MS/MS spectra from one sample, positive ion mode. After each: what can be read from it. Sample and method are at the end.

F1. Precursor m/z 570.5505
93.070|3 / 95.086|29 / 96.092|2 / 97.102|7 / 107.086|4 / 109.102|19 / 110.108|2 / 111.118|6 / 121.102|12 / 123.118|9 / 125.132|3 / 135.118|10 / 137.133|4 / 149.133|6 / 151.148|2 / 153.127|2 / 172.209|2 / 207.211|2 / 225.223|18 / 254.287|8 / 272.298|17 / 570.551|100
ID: Ion formula probably C35H72NO4+. This scan alone may not settle the call. RT = 16.4 min

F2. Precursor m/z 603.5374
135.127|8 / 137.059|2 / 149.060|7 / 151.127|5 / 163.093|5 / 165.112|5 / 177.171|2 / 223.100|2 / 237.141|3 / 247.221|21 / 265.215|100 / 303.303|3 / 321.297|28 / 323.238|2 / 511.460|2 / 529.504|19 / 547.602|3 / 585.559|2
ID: Composition C39H71O4+; not identified further. This scan alone may not settle the call. RT = 16.9 min

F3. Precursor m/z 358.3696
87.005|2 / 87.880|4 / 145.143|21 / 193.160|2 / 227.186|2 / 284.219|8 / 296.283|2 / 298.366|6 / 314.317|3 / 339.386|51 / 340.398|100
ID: Ion formula probably C22H48NO2+. RT = 16.4 min

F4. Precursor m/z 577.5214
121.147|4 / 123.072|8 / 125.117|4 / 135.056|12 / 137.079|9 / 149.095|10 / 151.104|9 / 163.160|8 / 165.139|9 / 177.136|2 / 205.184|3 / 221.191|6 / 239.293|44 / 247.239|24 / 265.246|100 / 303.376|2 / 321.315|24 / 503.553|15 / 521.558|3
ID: Ion formula probably C37H69O4+. This scan alone may not settle the call. Much of the strong signal is not assigned to this ion. RT = 16.9 min

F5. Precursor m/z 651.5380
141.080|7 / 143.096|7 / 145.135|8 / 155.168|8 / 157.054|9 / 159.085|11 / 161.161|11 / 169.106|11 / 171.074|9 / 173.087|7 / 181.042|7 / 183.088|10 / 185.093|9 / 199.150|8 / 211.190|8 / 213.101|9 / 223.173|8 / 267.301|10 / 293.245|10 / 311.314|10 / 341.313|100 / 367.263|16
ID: Ion formula probably C43H71O4+. This scan alone may not settle the call. Much of the strong signal is not assigned to this ion. RT = 16.8 min

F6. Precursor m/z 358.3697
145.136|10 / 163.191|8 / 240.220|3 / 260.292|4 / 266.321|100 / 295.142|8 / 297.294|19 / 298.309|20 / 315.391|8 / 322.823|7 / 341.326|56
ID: Ion formula probably C22H48NO2+. Much of the strong signal is not assigned to this ion. RT = 16.7 min

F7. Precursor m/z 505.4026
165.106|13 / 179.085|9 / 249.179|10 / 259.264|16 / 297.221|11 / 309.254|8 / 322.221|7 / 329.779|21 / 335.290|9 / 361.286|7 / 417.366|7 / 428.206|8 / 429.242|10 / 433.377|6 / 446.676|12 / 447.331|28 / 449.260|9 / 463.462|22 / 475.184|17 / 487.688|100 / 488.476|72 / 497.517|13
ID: Ion formula probably C30H53N2O4+. This scan alone may not settle the call. Much of the strong signal is not assigned to this ion. RT = 16.5 min

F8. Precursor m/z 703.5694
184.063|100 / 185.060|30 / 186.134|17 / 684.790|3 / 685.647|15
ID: Ion formula probably C47H75O4+. This scan alone may not settle the call. Much of the strong signal is not assigned to this ion. RT = 16.6 min

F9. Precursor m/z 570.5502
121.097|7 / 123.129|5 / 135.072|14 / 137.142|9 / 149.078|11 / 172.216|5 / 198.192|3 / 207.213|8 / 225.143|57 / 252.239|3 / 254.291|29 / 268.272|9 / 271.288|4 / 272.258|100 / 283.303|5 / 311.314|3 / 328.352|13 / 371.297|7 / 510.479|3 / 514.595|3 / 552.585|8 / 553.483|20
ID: Ion formula probably C35H72NO4+. This scan alone may not settle the call. Much of the strong signal is not assigned to this ion. RT = 16.6 min

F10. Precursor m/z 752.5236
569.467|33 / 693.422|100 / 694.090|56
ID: Ion formula probably C40H76NNaO8P+. Much of the strong signal is not assigned to this ion. RT = 16.7 min

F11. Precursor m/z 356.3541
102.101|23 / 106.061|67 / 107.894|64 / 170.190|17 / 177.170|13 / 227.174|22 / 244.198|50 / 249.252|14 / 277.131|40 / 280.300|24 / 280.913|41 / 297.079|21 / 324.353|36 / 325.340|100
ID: Ion formula probably C22H46NO2+. Much of the strong signal is not assigned to this ion. RT = 16.7 min

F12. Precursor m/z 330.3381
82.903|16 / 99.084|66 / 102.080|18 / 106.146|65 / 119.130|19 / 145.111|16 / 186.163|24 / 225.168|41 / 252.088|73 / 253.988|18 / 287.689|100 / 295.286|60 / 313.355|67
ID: Ion formula probably C20H44NO2+. Much of the strong signal is not assigned to this ion. RT = 17.0 min

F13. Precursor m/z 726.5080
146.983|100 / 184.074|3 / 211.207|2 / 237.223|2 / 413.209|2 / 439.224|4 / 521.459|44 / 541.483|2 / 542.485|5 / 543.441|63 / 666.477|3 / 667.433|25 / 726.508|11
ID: Mass differences fit C3H9N to 667.433. Fragment formulas: 667.433 C35H65NaO8P+, 543.441 C33H60NaO4+, 521.459 C33H61O4+, 146.983 C2H5NaO4P+. Likely formula C38H74NO8P ([M+Na]+, ion C38H74NNaO8P+). Likely class: Glycerophospholipids. RT = 16.5 min

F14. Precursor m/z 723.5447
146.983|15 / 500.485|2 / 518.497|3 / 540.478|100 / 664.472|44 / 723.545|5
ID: Mass differences fit C3H9N to 664.472. Main product ions: 664.472 C36H68NNaO6P+, 146.983 C2H5NaO4P+. A weak lead: SM 34:2;O2, C39H77N2O6P, [M+Na]+. RT = 16.5 min

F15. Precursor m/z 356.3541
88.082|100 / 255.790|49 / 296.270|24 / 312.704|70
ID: Composition C22H46NO2+; not identified further. RT = 16.3 min

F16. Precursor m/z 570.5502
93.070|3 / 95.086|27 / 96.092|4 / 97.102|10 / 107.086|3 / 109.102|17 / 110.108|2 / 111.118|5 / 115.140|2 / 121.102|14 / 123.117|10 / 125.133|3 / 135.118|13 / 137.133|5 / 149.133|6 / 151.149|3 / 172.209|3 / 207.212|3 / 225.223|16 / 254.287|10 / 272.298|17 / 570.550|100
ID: Ion formula probably C35H72NO4+. This scan alone may not settle the call. RT = 16.6 min

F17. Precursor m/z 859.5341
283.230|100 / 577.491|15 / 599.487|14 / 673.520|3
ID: Ion formula probably C43H81NaO13P+. This scan alone may not settle the call. Much of the strong signal is not assigned to this ion. RT = 16.9 min

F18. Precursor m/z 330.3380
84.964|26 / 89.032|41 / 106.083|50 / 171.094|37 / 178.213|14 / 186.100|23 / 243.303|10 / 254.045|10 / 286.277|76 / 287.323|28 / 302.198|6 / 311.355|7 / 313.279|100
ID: Composition C20H44NO2+; not identified further. Much of the strong signal is not assigned to this ion. RT = 16.8 min

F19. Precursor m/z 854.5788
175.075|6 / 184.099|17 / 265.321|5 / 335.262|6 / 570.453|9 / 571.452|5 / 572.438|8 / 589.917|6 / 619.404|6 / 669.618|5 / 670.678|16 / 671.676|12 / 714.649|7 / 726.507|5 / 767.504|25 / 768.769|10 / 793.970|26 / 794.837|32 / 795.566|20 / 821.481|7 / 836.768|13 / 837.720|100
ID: Ion formula probably C43H85NO13P+. This scan alone may not settle the call. RT = 16.8 min

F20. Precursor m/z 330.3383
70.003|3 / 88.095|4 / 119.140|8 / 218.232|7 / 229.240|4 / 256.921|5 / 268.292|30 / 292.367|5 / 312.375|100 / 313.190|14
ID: Ion formula probably C20H44NO2+. Much of the strong signal is not assigned to this ion. RT = 16.5 min

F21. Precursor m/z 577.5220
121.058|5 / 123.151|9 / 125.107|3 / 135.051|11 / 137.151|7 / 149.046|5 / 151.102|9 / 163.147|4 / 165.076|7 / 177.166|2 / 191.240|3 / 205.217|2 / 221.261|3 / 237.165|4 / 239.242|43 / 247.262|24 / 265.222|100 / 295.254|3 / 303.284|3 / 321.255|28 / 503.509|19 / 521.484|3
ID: Ion formula probably C37H69O4+. This scan alone may not settle the call. Much of the strong signal is not assigned to this ion. RT = 16.7 min

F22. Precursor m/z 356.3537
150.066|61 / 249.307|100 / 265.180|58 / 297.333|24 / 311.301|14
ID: Composition C22H46NO2+; not identified further. Much of the strong signal is not assigned to this ion. RT = 16.8 min

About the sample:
Source: Homo sapiens
MS platform: LTQ Orbitrap Velos
Preparation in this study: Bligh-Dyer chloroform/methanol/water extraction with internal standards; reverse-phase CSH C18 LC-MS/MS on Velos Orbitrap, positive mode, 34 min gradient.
Sample metadata: time: 48 h; material: cells; strain: HEK293T
Study: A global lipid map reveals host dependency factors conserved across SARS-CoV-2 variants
